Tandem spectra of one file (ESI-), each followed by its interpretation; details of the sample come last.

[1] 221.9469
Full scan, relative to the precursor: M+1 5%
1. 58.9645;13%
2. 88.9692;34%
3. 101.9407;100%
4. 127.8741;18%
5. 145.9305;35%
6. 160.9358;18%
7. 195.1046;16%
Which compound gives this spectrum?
Likely metal adduct ion. Retention time: 12.9 min. CE 35.

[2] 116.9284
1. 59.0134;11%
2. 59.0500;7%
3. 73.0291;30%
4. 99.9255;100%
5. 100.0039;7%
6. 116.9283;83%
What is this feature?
No confident formula. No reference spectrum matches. Retention time: 12.8 min. CE 35.

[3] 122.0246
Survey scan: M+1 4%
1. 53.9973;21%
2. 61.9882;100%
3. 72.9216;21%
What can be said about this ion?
Ion formula probably C6H4NO2-. A better scan would help confirm this. Much of the strong signal is not assigned to this ion. Retention time: 12.8 min. CE 35.

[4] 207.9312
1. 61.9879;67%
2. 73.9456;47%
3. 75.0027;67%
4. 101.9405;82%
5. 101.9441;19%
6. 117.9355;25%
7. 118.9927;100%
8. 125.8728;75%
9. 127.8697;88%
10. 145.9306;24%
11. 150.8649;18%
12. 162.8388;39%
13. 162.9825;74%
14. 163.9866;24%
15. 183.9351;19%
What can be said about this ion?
Likely inorganic or metal-containing ion. The spectrum may be mixed. Retention time: 12.9 min. CE 35.

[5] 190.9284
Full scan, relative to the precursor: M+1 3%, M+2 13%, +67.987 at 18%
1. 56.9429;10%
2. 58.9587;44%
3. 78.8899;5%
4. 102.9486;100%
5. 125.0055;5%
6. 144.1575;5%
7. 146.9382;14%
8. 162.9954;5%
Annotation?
Likely inorganic or metal-containing ion. Retention time: 12.9 min. CE 35.

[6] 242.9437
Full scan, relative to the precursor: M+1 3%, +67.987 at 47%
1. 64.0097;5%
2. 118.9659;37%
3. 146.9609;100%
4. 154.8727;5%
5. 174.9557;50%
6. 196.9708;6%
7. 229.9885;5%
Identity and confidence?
Likely inorganic or metal-containing ion. A better scan would help confirm this. Retention time: 12.8 min. CE 35.

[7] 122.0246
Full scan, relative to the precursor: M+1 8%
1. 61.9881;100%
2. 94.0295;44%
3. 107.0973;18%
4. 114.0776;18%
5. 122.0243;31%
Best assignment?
Ion formula probably C6H4NO2-. A better scan would help confirm this. Much of the strong signal is not assigned to this ion. Retention time: 12.9 min. CE 35.

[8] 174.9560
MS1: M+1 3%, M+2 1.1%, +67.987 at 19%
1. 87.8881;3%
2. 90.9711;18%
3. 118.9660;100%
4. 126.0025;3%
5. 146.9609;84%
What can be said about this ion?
Probably not a sample metabolite as such: calcium adduct ion, CaC3H3O6-. Retention time: 12.8 min. CE 35.

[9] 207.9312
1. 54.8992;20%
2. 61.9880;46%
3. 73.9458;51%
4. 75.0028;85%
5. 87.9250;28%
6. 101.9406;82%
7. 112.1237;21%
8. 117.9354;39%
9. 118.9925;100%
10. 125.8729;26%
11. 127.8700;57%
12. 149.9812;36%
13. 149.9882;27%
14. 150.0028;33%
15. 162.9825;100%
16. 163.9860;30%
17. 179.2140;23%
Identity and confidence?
Likely inorganic or metal-containing ion. The spectrum may be mixed. Retention time: 12.8 min. CE 35.

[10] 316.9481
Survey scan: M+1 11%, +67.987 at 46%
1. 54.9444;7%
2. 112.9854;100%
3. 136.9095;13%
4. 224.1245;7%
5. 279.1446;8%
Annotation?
Likely inorganic or metal-containing ion. Retention time: 12.9 min. CE 35.

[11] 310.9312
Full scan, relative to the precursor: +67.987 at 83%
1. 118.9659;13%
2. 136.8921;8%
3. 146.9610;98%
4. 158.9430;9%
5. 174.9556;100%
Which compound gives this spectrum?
Likely inorganic or metal-containing ion. A better scan would help confirm this. Retention time: 12.8 min. CE 35.

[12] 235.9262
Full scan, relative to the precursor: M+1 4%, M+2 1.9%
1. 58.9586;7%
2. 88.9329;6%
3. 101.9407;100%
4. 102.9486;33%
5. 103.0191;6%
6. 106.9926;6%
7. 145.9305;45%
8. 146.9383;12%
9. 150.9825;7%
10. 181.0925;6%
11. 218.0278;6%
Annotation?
Likely inorganic or metal-containing ion. Retention time: 12.8 min. CE 35.

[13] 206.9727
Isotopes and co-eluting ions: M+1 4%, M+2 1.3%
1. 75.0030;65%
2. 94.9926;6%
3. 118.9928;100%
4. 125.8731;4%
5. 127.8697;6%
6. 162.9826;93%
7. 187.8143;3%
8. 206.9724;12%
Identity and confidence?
Likely inorganic or metal-containing ion. A better scan would help confirm this. Retention time: 12.9 min. CE 35.

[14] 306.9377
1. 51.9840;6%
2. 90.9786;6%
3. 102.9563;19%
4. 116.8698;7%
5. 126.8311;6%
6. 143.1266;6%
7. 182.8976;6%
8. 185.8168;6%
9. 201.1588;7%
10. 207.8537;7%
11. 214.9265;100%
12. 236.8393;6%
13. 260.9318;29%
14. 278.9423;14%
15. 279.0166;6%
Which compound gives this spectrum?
Likely inorganic or metal-containing ion. Retention time: 12.9 min. CE 35.

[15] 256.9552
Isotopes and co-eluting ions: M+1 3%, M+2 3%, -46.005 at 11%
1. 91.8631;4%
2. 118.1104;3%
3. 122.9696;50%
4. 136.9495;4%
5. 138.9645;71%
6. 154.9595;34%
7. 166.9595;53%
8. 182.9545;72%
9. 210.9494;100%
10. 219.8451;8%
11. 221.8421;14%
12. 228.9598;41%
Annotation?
Likely inorganic or metal-containing ion. Retention time: 12.9 min. CE 35.

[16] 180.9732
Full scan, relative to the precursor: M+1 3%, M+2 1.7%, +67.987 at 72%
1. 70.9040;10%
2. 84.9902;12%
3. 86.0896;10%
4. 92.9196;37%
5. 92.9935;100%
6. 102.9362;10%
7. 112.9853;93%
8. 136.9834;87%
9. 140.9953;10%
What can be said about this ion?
Likely inorganic or metal-containing ion. Retention time: 12.9 min. CE 35.

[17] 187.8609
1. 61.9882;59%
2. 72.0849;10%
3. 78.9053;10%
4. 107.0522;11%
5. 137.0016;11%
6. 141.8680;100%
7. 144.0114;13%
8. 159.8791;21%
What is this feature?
Likely inorganic or metal-containing ion. A better scan would help confirm this. Retention time: 12.9 min. CE 35.

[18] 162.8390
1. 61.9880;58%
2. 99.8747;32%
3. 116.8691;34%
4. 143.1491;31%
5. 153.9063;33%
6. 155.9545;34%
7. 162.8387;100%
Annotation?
Likely inorganic or metal-containing ion. Retention time: 12.9 min. CE 35.

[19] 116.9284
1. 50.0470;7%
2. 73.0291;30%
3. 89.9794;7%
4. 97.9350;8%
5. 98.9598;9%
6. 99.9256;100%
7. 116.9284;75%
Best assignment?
Likely inorganic or metal-containing ion. A better scan would help confirm this. Retention time: 12.9 min. CE 35.

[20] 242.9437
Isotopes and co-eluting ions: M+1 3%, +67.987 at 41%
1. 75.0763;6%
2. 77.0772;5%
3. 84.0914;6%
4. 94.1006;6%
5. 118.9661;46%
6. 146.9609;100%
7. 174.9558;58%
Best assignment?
Likely inorganic or metal-containing ion. A better scan would help confirm this. Retention time: 12.9 min. CE 35.

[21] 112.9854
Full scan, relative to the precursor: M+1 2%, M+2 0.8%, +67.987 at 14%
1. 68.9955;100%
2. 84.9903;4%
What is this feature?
Ion formula probably C2F3O2-. Retention time: 12.9 min. CE 35.
Ranked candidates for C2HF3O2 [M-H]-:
  50% Trifluoroacetic acid, O=C(O)C(F)(F)F
  50% not listed
Peak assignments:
  68.9955 CF3- (loss of CO2)

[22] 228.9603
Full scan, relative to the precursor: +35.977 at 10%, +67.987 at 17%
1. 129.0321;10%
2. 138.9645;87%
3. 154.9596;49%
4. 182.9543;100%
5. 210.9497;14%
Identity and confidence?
Likely inorganic or metal-containing ion. Retention time: 12.9 min. CE 35.

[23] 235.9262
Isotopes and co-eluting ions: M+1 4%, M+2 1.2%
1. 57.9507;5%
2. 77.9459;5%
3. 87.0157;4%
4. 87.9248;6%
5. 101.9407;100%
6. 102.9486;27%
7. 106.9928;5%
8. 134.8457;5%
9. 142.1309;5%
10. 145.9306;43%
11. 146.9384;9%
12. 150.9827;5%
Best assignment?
Likely inorganic or metal-containing ion. Retention time: 12.9 min. CE 35.

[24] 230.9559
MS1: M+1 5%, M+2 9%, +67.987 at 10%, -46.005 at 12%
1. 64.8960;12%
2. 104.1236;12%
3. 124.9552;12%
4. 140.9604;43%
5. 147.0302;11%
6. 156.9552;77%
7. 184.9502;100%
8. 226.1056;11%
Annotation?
Likely inorganic or metal-containing ion. A better scan would help confirm this. Retention time: 12.8 min. CE 35.

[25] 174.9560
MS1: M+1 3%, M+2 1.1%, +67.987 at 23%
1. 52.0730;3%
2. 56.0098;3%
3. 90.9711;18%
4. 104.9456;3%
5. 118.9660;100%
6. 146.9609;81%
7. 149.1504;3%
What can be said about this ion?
Probably not a sample metabolite as such: calcium adduct ion, CaC3H3O6-. Retention time: 12.9 min. CE 35.

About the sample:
Organism: Vibrio cholerae
Acquired on: Thermo Fusion Orbitrap
Study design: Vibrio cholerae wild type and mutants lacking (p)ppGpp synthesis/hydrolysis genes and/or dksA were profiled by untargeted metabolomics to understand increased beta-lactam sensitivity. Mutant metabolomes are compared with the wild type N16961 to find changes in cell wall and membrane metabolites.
Method: rp neg
Genotype: wild type
Material: bacterial cells
Strain: N16961 background
Sample metadata: sample source: Bacterial origin
Project: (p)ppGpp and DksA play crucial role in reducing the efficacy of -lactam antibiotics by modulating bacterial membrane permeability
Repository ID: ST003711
